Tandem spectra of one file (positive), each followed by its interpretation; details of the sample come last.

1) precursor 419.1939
86.0963=11 <C5H12N+>
124.0757=13 <C7H10NO+>
162.1127=21 <C7H16NO3+>
180.1021=23 <C10H14NO2+>
294.1084=13
294.1364=100
295.1399=39
365.2840=12
383.2956=17
419.1909=46 <precursor>
Interpretation: Ion formula probably C23H28N2NaO4+. This ion alone may not settle the call. It comes off at 253 s.

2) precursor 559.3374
73.0287=29 <C3H5O2+>
89.0598=62
133.0859=31
227.1431=29 <C16H19O+>
236.0916=28 <C12H14NO4+>
317.2261=30 <C24H29+>
335.2366=100 <C24H31O+>
353.2478=59 <C24H33O2+>
506.2883=48 <C31H40NO5+>
524.3019=32 <C31H42NO6+>
Interpretation: C31H47N2O7+; most likely C31H43NO7 as [M+NH4]+. No structure assigned. Likely class: Steroids and steroid derivatives. It comes off at 280 s.
Possible structures for C31H43NO7 [M+NH4]+ (probability): CC(CCC(=O)Nc1ccc(O)c(C(=O)O)c1)C1CCC2C3C(=O)CC4CC(O)CCC4(C)C3CC(O)C12C (in silico) 0.20 | other 0.80

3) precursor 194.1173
58.0656=18 <C3H8N+>
89.0598=2
107.0490=3 <C7H7O+>
135.0441=57 <C8H7O2+>
136.0478=2
154.0500=6
194.1176=100 <precursor>
Interpretation: Tentatively (4-carboxyphenyl)methyl-trimethylazanium, C[N+](C)(C)Cc1ccc(C(=O)O)cc1 (C11H16NO2, [M]+). It comes off at 278 s.
Possible structures for C11H16NO2 [M]+ (probability): (4-carboxyphenyl)methyl-trimethylazanium, C[N+](C)(C)Cc1ccc(C(=O)O)cc1 0.57 | (3-carboxyphenyl)methyl-trimethylazanium, C[N+](C)(C)Cc1cccc(C(=O)O)c1 0.06 | other 0.37

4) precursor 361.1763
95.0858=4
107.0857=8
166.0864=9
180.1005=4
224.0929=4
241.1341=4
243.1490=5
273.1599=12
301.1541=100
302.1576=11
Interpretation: Small ions: 107.0857 C8H11+. Tentative formulas, best first: C19H25N2O5+ (score 0.22, explains 82%). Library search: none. It comes off at 271 s.

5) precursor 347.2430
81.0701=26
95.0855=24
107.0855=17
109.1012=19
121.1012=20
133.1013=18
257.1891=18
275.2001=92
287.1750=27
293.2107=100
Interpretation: Mass differences fit 3 H2O to 293.2107. Small ions: 133.1013 C10H13+, 121.1012 C9H13+, 109.1012 C8H13+, 107.0855 C8H11+, 95.0855 C7H11+, 81.0701 C6H9+. No formula scored well. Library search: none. It comes off at 258 s.

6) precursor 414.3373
84.0809=6 <C5H10N+>
112.0757=28 <C6H10NO+>
124.1122=3 <C8H14N+>
147.1172=2 <C11H15+>
161.1327=4 <C12H17+>
255.2095=2 <C19H27+>
273.2208=4 <C19H29O+>
290.1016=2
301.1537=2
414.3369=100 <precursor>
Interpretation: C27H44NO2+; most likely C27H43NO2 as [M+H]+. No structure assigned. It comes off at 260 s.
Possible structures for C27H43NO2 [M+H]+ (probability): CC1C=CC2(NC1)OC1CC3C4CCC5CC(O)CCC5(C)C4CCC3(C)C1C2C (in silico) 0.11 | CC1CNC2=C(C1)OC1CC3C4CCC5CC(O)CCC5(C)C4CCC3(C)C1C2C 0.06 | CC1CN=C(C(C)C2CCC3C4CCC5CC(O)CCC5(C)C4CCC23C)C(=O)C1 0.05 | other 0.78

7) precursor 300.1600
69.0702=21 <C5H9+>
86.0965=26 <C5H12N+>
112.0757=84 <C6H10NO+>
141.0699=20 <C11H9+>
169.0649=69 <C12H9O+>
187.0754=25 <C12H11O2+>
197.0597=27 <C13H9O2+>
215.0704=100 <C13H11O3+>
283.1439=33
300.1587=46 <precursor>
Interpretation: Tentatively O=C(C=CC=CC=Cc1ccc(O)c(O)c1)N1CCCCC1 (C18H21NO3, [M+H]+). It comes off at 274 s.
Possible structures for C18H21NO3 [M+H]+ (probability): O=C(C=CC=CC=Cc1ccc(O)c(O)c1)N1CCCCC1 0.55 | other 0.45

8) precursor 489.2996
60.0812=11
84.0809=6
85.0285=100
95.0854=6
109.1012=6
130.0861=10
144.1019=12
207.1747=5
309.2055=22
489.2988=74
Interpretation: Small ions: 144.1019 C7H14NO2+, 109.1012 C8H13+, 95.0854 C7H11+, 85.0285 C4H5O2+, 84.0809 C5H10N+, 60.0812 C3H10N+. Tentative formulas, best first: C24H45N2O6S+ (score 0.28, explains 97%). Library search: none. It comes off at 262 s.

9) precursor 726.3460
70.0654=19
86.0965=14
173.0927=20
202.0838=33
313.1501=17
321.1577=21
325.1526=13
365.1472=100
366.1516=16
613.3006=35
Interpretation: Small ions: 86.0965 C5H12N+, 70.0654 C4H8N+. No formula scored well. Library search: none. It comes off at 263 s.

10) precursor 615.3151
146.0577=11 <C7H9NNaO+>
188.0683=4 <C9H11NNaO2+>
190.0840=5 <C9H13NNaO2+>
202.0839=79 <C10H13NNaO2+>
203.0872=4
281.1622=4
313.1518=100
314.1550=8
325.1521=35
615.3160=9 <precursor>
Interpretation: [M+Na]+ of C33H44N4O6, probably Urobilinogen, CCC1=C(C)C(Cc2[nH]c(Cc3[nH]c(CC4NC(=O)C(C)=C4CC)c(C)c3CCC(=O)O)c(CCC(=O)O)c2C)NC1=O. Likely class: Tetrapyrroles and derivatives. It comes off at 300 s.
Possible structures for C33H44N4O6 [M+Na]+ (probability): Urobilinogen, CCC1=C(C)C(Cc2[nH]c(Cc3[nH]c(CC4NC(=O)C(C)=C4CC)c(C)c3CCC(=O)O)c(CCC(=O)O)c2C)NC1=O 0.74 | CCC1=C(C)C(Cc2[nH]c(Cc3[nH]c(CC4NC(=O)C(CC)=C4C)c(C)c3CCC(=O)O)c(CCC(=O)O)c2C)NC1=O 0.08 | other 0.18

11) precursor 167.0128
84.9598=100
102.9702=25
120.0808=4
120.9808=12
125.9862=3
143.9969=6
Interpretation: Likely inorganic or metal-containing ion. It comes off at 263 s.

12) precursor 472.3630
81.0700=13 <C6H9+>
95.0856=11 <C7H11+>
145.0864=22 <C7H13O3+>
145.1008=10 <C11H13+>
253.1948=19 <C19H25+>
365.2847=10
383.2962=14 <C26H39O2+>
401.3054=100 <C26H41O3+>
402.3085=14
419.3157=40 <C26H43O4+>
Interpretation: C26H50NO6+; most likely C26H46O6 as [M+NH4]+. No structure assigned. Likely class: Steroids and steroid derivatives. It comes off at 265 s.
Possible structures for C26H46O6 [M+NH4]+ (probability): 27-Norcholestanehexol, CC(CCC(O)C(O)CO)C1CCC2C3C(O)CC4CC(O)CCC4(C)C3CC(O)C12C 0.44 | other 0.56

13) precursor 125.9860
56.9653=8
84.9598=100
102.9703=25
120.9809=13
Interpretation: Reads as calcium adduct ion (CaC3H4NO2+). It comes off at 299 s.

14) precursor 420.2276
124.0757=3
130.0651=37 <C9H8N+>
164.0707=2
166.0863=69 <C9H12NO2+>
167.0897=4
180.1019=21 <C10H14NO2+>
291.1698=13 <C16H23N2O3+>
295.1435=100 <C18H19N2O2+>
296.1467=11
303.1695=7 <C17H23N2O3+>
Interpretation: Ion formula probably C25H30N3O3+. It comes off at 286 s.

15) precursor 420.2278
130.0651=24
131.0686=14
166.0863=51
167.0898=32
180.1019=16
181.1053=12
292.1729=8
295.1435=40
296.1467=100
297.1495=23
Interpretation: Ion formula probably C25H30N3O3+. It comes off at 288 s.

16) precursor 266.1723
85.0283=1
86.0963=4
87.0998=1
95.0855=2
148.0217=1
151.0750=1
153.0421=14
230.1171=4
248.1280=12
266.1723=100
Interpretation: Composition C13H25NNaO3+; not identified further. This ion alone may not settle the call. It comes off at 260 s.

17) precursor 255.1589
84.9598=11
109.1012=16 <C8H13+>
139.0753=13 <C8H11O2+>
149.1327=13 <C11H17+>
151.1487=13 <C11H19+>
176.9387=11
195.1381=100 <C12H19O2+>
232.9281=28
250.9388=20
255.1582=11 <precursor>
Interpretation: C14H23O4+; most likely C14H22O4 as [M+H]+. No structure assigned. It comes off at 281 s.

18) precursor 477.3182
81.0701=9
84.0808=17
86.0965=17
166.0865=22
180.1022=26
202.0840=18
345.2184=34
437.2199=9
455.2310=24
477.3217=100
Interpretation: Small ions: 86.0965 C5H12N+, 84.0808 C5H10N+, 81.0701 C6H9+. No formula scored well. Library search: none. It comes off at 254 s.

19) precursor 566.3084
73.0287=10 <C3H5O2+>
80.0546=5
87.0442=6 <C4H7O2+>
89.0598=20
102.0675=7
133.0859=11
180.1016=6 <C10H14NO2+>
295.2268=7 <C18H31O3+>
548.2986=23 <C31H43NNaO6+>
566.3088=100 <precursor>
Interpretation: C31H45NNaO7+; most likely C31H45NO7 as [M+Na]+. No structure assigned. Likely class: Steroids and steroid derivatives. This ion alone may not settle the call. It comes off at 275 s.

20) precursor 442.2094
130.0651=8 <C9H8N+>
146.0577=8 <C7H9NNaO+>
188.0682=18 <C9H11NNaO2+>
189.0760=11 <C9H12NNaO2+•>
202.0839=48 <C10H13NNaO2+>
313.1517=28 <C16H22N2NaO3+>
317.1259=38 <C18H18N2NaO2+>
318.1300=5
325.1519=21 <C17H22N2NaO3+>
442.2102=100 <precursor>
Interpretation: C25H29N3NaO3+; most likely C25H29N3O3 as [M+Na]+. No structure assigned. It comes off at 286 s.

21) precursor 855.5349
73.0287=34 <C3H5O2+>
80.0545=17
87.0441=39 <C4H7O2+>
89.0598=100
102.0672=23
131.0700=6 <C6H11O3+>
133.0859=51
168.1074=7
177.1118=20
180.1020=8
Interpretation: Ion formula probably C48H80KO10+. This ion alone may not settle the call. It comes off at 298 s.

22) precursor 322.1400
62.0604=10 <C2H8NO+>
81.0699=10 <C6H9+>
93.0699=22 <C7H9+>
95.0856=10 <C7H11+>
97.1012=11 <C7H13+>
107.0857=9 <C8H11+>
121.1013=9 <C9H13+>
279.1465=12
283.1368=25
322.1408=100 <precursor>
Interpretation: C18H21NNaO3+; most likely C18H21NO3 as [M+Na]+. No structure assigned. This ion alone may not settle the call. It comes off at 274 s.

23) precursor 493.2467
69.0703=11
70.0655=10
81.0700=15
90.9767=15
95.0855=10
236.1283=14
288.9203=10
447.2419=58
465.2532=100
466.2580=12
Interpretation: Mass differences fit CO to 465.2532, CH2O2 to 447.2419. Small ions: 95.0855 C7H11+, 81.0700 C6H9+, 70.0655 C4H8N+, 69.0703 C5H9+. Tentative formulas, best first: C32H33N2O3+ (score 0.15, explains 78%); C24H37N4O5S+ (score 0.15, explains 81%). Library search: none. It comes off at 297 s.

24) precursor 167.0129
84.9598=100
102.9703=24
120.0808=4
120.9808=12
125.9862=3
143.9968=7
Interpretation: Likely inorganic or metal-containing ion. It comes off at 297 s.

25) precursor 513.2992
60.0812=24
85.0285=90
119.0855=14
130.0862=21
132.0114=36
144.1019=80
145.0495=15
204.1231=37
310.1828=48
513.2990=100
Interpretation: Small ions: 119.0855 C9H11+, 85.0285 C4H5O2+, 60.0812 C3H10N+. Tentative formulas, best first: C26H45N2O6S+ (score 0.44, explains 100%). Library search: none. It comes off at 262 s.

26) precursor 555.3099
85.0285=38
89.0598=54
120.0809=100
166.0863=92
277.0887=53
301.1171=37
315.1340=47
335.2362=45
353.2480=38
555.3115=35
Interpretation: Small ions: 120.0809 C8H10N+, 89.0598 C4H9O2+, 85.0285 C4H5O2+. Tentative formulas, best first: C28H47N2O7S+ (score 0.22, explains 94%). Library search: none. It comes off at 300 s.

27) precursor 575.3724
73.0286=13 <C3H5O2+>
89.0597=30
126.0219=34 <C2H8NO3S+>
133.0865=16
145.1013=20 <C11H13+>
253.1953=18 <C19H25+>
379.2997=29
504.3145=100 <C29H46NO4S+>
505.3167=14
522.3267=23 <C29H48NO5S+>
Interpretation: Tentatively CC(CCCC(C)C1CCC2C3C(O)CC4CC(O)CCC4(C)C3CC(O)C12C)C(=O)NCCS(=O)(=O)O or a related isomer (C29H51NO7S, [M+NH4]+). It comes off at 284 s.
Possible structures for C29H51NO7S [M+NH4]+ (probability): CC(CCCC(C)C1CCC2C3C(O)CC4CC(O)CCC4(C)C3CC(O)C12C)C(=O)NCCS(=O)(=O)O 0.22 | CC(CCCC(C)C1CCC2C3C(O)CC4CC(O)CC(O)C4(C)C3CCC12C)C(=O)NCCS(=O)(=O)O 0.04 | other 0.74

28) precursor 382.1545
69.0701=3
182.0496=61 <C6H8N5S+>
183.0519=2
194.0496=30 <C7H8N5S+>
250.1120=100 <C11H16N5S+>
251.1146=7
382.1545=39 <precursor>
Interpretation: [M+H]+ of C16H23N5O4S, probably CSc1nc(NCC=C(C)C)c2ncn(C3OC(CO)C(O)C3O)c2n1. Likely class: Purine nucleosides. It comes off at 255 s.
Possible structures for C16H23N5O4S [M+H]+ (probability): CSc1nc(NCC=C(C)C)c2ncn(C3OC(CO)C(O)C3O)c2n1 0.77 | other 0.23

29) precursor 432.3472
84.0810=5 <C5H10N+>
100.0218=4
112.0758=18 <C6H10NO+>
146.0271=16
161.1328=3
162.1126=9 <C7H16NO3+>
163.1152=3
180.1021=3
414.3370=100 <C27H44NO2+>
415.3401=14
Interpretation: Tentatively CC1CNC2C(C)C3C(CC4C5CCC6CC(O)CCC6(C)C5CCC43C)OC2(O)C1 or a related isomer (C27H45NO3, [M+H]+). Likely class: Steroids and steroid derivatives. It comes off at 259 s.
Possible structures for C27H45NO3 [M+H]+ (probability): CC1CNC2C(C)C3C(CC4C5CCC6CC(O)CCC6(C)C5CCC43C)OC2(O)C1 0.35 | CC1CNC2(CC1O)OC1CC3C4CCC5CC(O)CCC5(C)C4CCC3(C)C1C2C 0.06 | Peimine, CC1CCC2N(C1)CC1C3CC4C(CC(O)C5CC(O)CCC54C)C3CCC1C2(C)O 0.03 | other 0.56

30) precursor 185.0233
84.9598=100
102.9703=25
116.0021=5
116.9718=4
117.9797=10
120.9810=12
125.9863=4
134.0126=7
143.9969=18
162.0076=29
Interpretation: Reads as calcium adduct ion (CaC5H9N2O3+). It comes off at 282 s.

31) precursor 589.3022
333.1834=19
346.1916=42 <C22H24N3O+>
348.2071=43 <C22H26N3O+>
392.1966=15 <C23H26N3O3+>
406.2124=24 <C24H28N3O3+>
421.2358=18
464.2180=100 <C26H30N3O5+>
465.2245=58 <C26H31N3O5+•>
466.2314=14 <C26H32N3O5+>
589.3021=25 <precursor>
Interpretation: C33H41N4O6+; most likely C33H40N4O6 as [M+H]+. No structure assigned. Likely class: Tetrapyrroles and derivatives. It comes off at 260 s.
Possible structures for C33H40N4O6 [M+H]+ (probability): CC=C1C(=CC2=NC(=Cc3[nH]c(CC4NC(=O)C(CC)=C4C)c(C)c3CCC(=O)O)C(CCC(=O)O)=C2C)NC(=O)C1C (in silico) 0.10 | other 0.90

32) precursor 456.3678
95.0855=10 <C7H11+>
129.0910=31 <C7H13O2+>
145.1012=12 <C11H13+>
159.1169=10 <C12H15+>
253.1949=14
349.2892=16
367.2997=18 <C26H39O+>
385.3103=100 <C26H41O2+>
386.3137=18
403.3208=27 <C26H43O3+>
Interpretation: Tentatively CC(O)C(O)CCC(C)C1CCC2C3C(O)CC4CC(O)CCC4(C)C3CC(O)C12C or a related isomer (C26H46O5, [M+NH4]+). Likely class: Steroids and steroid derivatives. It comes off at 289 s.
Possible structures for C26H46O5 [M+NH4]+ (probability): CC(O)C(O)CCC(C)C1CCC2C3C(O)CC4CC(O)CCC4(C)C3CC(O)C12C 0.22 | CC(CCC(O)CCO)C1CCC2C3C(O)CC4CC(O)CCC4(C)C3CC(O)C12C 0.13 | other 0.65

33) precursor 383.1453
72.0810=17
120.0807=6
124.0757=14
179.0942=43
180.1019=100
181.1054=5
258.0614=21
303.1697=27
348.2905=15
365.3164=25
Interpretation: Small ions: 124.0757 C7H10NO+, 120.0807 C8H10N+, 72.0810 C4H10N+. Tentative formulas, best first: C17H23N2O8+ (score 0.26, explains 78%); C18H27N2O3S2+ (score 0.18, explains 84%). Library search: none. It comes off at 276 s.

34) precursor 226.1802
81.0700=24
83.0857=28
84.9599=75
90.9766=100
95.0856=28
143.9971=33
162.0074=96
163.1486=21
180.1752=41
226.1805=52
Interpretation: Ion formula probably C13H24NO2+. This scan alone may not settle the call. Some main peaks are unassigned, so the spectrum may be mixed. It comes off at 261 s.

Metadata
Source: Homo sapiens
Mass spectrometer: Q Exactive
Preparation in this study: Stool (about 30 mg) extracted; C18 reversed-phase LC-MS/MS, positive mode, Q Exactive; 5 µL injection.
Sample: material: feces; method: C18 reversed-phase, positive mode, Q Exactive; clinical group: inflammatory bowel disease
Title: SEED - Hyperbaric
Accession: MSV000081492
